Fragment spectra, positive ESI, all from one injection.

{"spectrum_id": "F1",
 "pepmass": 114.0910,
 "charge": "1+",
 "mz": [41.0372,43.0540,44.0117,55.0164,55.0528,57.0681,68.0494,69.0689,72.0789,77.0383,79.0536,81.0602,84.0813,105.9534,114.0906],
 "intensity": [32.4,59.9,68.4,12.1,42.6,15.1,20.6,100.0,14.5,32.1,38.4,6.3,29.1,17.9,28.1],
 "annotation": ["","C3H7+ loss of C3H5NO","","","","","C4H6N+ loss of C2H6O","C5H9+ loss of CH3NO","","","C6H7+ loss of H2O + NH3","","C5H10N+ loss of CH2O","","C6H12NO+ precursor"]}
Result: [M+H]+ of C6H11NO, probably Caprolactam, OC1=NCCCCC1. A better scan would help confirm this. tR 554 s.
Possible structures for C6H11NO [M+H]+ (probability): Caprolactam, OC1=NCCCCC1, p=76%; Cyclohexanone oxime, ON=C1CCCCC1, p=8%; something else, p=16%

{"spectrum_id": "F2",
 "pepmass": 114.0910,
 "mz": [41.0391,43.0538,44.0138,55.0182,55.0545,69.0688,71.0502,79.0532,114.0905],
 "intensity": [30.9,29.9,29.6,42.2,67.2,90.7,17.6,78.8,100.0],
 "annotation": ["C3H5+ loss of C3H7NO","C3H7+ loss of C3H5NO","CH2NO+ loss of C5H10","C3H3O+ loss of C3H9N","C4H7+ loss of C2H5NO","C5H9+ loss of CH3NO","","C6H7+ loss of H2O + NH3","C6H12NO+ precursor"]}
Result: Likely formula C6H11NO ([M+H]+, ion C6H12NO+). tR 581 s.
Possible structures (probability): Caprolactam, OC1=NCCCCC1 as [M+H]+, p=30%; Aminocaproic acid, NCCCCCC(=O)O as [M+H-H2O]+, p=23%; something else, p=47%

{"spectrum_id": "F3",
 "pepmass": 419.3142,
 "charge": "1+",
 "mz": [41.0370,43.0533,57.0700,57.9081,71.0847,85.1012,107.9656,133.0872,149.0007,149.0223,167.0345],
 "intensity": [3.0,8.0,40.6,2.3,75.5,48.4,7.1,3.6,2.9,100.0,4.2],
 "annotation": ["","C3H7+","C4H9+","","C5H11+","C6H13+","","","","C8H5O3+",""]}
Result: Likely formula C26H42O4 ([M+H]+, ion C26H43O4+). tR 616 s.
Possible structures for C26H42O4 [M+H]+ (probability): Diisononyl phthalate, CC(C)CCCCCCOC(=O)c1ccccc1C(=O)OCCCCCCC(C)C, p=30%; Bis(3,5,5-trimethylhexyl) phthalate, CC(CCOC(=O)c1ccccc1C(=O)OCCC(C)CC(C)(C)C)CC(C)(C)C, p=5%; bis(2,4-dimethylheptyl) benzene-1,2-dicarboxylate, CCCC(C)CC(C)COC(=O)c1ccccc1C(=O)OCC(C)CC(C)CCC, p=3%; something else, p=62%

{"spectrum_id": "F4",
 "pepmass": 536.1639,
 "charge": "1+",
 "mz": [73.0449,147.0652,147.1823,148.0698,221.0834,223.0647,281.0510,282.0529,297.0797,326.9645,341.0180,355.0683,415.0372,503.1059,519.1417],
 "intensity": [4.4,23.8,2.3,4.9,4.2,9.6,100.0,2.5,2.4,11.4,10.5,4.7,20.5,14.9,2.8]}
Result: Reads as siloxane background ion. tR 617 s.

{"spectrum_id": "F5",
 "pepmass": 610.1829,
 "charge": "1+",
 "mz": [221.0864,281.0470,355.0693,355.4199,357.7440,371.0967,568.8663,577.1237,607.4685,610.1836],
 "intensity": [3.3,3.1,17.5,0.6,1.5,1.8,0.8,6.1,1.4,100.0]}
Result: Reads as siloxane background ion. A better scan would help confirm this. tR 632 s.

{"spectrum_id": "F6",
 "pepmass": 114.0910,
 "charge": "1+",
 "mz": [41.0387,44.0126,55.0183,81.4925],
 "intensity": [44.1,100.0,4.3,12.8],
 "annotation": ["C3H5+ loss of C3H7NO","CH2NO+ loss of C5H10","C3H3O+ loss of C3H9N",""]}
Result: [M+H]+ of C6H11NO, probably Caprolactam, OC1=NCCCCC1. tR 656 s.
Possible structures for C6H11NO [M+H]+ (probability): Caprolactam, OC1=NCCCCC1, p=82%; Cyclohexanone oxime, ON=C1CCCCC1, p=3%; something else, p=15%

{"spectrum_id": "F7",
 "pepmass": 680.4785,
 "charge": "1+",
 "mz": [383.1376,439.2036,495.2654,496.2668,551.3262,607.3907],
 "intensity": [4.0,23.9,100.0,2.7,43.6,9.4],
 "annotation": ["","","C30H40O4P+","","C34H48O4P+","C38H56O4P+ loss of C4H11N"]}
Result: Tentatively Tris(2,4-di-tert-butylphenyl)phosphate, CC(C)(C)c1ccc(OP(=O)(Oc2ccc(C(C)(C)C)cc2C(C)(C)C)Oc2ccc(C(C)(C)C)cc2C(C)(C)C)c(C(C)(C)C)c1 or a related isomer (C42H63O4P, [M+NH4]+). tR 663 s.
Possible structures for C42H63O4P [M+NH4]+ (probability): Tris(2,4-di-tert-butylphenyl)phosphate, CC(C)(C)c1ccc(OP(=O)(Oc2ccc(C(C)(C)C)cc2C(C)(C)C)Oc2ccc(C(C)(C)C)cc2C(C)(C)C)c(C(C)(C)C)c1, p=47%; tris(3,5-ditert-butylphenyl) phosphate, CC(C)(C)c1cc(OP(=O)(Oc2cc(C(C)(C)C)cc(C(C)(C)C)c2)Oc2cc(C(C)(C)C)cc(C(C)(C)C)c2)cc(C(C)(C)C)c1, p=3%; something else, p=50%

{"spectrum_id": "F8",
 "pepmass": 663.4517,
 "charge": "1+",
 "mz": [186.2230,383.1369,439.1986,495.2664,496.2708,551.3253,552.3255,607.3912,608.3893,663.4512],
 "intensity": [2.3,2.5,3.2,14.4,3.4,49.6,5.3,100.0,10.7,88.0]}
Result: [M+H]+ of C42H63O4P, probably Tris(2,4-di-tert-butylphenyl)phosphate, CC(C)(C)c1ccc(OP(=O)(Oc2ccc(C(C)(C)C)cc2C(C)(C)C)Oc2ccc(C(C)(C)C)cc2C(C)(C)C)c(C(C)(C)C)c1. tR 663 s.

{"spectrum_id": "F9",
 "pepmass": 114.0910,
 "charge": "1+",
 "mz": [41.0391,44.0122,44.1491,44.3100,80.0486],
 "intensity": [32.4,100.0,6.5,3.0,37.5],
 "annotation": ["C3H5+ loss of C3H7NO","CH2NO+ loss of C5H10","","","C5H6N+ loss of CH6O"]}
Result: Likely Caprolactam, OC1=NCCCCC1 or a close isomer (C6H11NO, [M+H]+). tR 672 s.
Possible structures for C6H11NO [M+H]+ (probability): Caprolactam, OC1=NCCCCC1, p=41%; Cyclohexanone oxime, ON=C1CCCCC1, p=7%; something else, p=52%

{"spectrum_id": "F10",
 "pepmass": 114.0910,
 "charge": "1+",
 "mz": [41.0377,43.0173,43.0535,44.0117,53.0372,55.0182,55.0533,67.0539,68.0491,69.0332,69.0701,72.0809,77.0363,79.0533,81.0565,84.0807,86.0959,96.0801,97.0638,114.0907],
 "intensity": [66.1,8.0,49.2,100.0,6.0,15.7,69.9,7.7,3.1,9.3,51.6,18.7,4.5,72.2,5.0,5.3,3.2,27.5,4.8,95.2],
 "annotation": ["C3H5+ loss of C3H7NO","C2H3O+ loss of C4H9N","C3H7+ loss of C3H5NO","","","C3H3O+ loss of C3H9N","C4H7+ loss of C2H5NO","C5H7+ loss of CH5NO","","C4H5O+ loss of C2H7N","C5H9+ loss of CH3NO","C4H10N+ loss of C2H2O","","C6H7+ loss of H2O + NH3","","C5H10N+ loss of CH2O","","C6H10N+ loss of H2O","C6H9O+ loss of NH3","C6H12NO+ precursor"]}
Result: Caprolactam, OC1=NCCCCC1; C6H11NO, [M+H]+. No standard was run. tR 703 s.
Possible structures for C6H11NO [M+H]+ (probability): Caprolactam, OC1=NCCCCC1, p=94%; Cyclohexanone oxime, ON=C1CCCCC1, p=3%; something else, p=3%

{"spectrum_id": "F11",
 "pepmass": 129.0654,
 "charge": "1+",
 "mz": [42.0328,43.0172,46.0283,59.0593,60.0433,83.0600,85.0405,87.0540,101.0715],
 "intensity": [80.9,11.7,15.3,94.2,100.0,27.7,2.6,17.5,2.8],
 "annotation": ["C2H4N+ loss of C3H5NO2","C2H3O+ loss of C3H6N2O","CH4NO+ loss of C4H5NO","C2H7N2+ loss of C3H2O2","C2H6NO+ loss of C3H3NO","C4H7N2+ loss of CH2O2","","C3H7N2O+ loss of C2H2O",""]}
Result: Best ion formula, uncertain: C5H9N2O2+. This spectrum alone may not be enough to confirm it. tR 760 s.

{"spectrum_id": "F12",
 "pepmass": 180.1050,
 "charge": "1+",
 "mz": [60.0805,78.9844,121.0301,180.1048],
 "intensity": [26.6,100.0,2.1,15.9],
 "annotation": ["C3H10N+","CH3O2S+","","C7H18NO2S+ precursor"]}
Result: Best ion formula, uncertain: C7H18NO2S+. tR 803 s.

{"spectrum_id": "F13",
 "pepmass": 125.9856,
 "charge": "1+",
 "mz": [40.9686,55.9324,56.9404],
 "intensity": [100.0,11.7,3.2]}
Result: Reads as inorganic or metal-containing ion. A better scan would help confirm this. tR 807 s.

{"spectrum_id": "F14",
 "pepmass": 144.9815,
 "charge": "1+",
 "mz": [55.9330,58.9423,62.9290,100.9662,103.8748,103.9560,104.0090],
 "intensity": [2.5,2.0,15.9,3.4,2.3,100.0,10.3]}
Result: Reads as inorganic or metal-containing ion. tR 808 s.

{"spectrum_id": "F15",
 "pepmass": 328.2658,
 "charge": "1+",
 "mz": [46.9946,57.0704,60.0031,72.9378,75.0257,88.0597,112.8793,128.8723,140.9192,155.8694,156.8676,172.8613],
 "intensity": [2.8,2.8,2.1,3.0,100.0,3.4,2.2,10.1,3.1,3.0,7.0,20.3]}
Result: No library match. Candidate ion formulas, none certain: C19H38NOS+ (score 0.10, explains 37%). tR 809 s.

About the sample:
Organism or sample type: Penicillium atrosanguineum
Acquired on: 6545 Q-TOF LC/MS
Preparation in this study: Fungal culture extracts analysed by LC-MS on an Agilent 6545 Q-TOF.
Dataset: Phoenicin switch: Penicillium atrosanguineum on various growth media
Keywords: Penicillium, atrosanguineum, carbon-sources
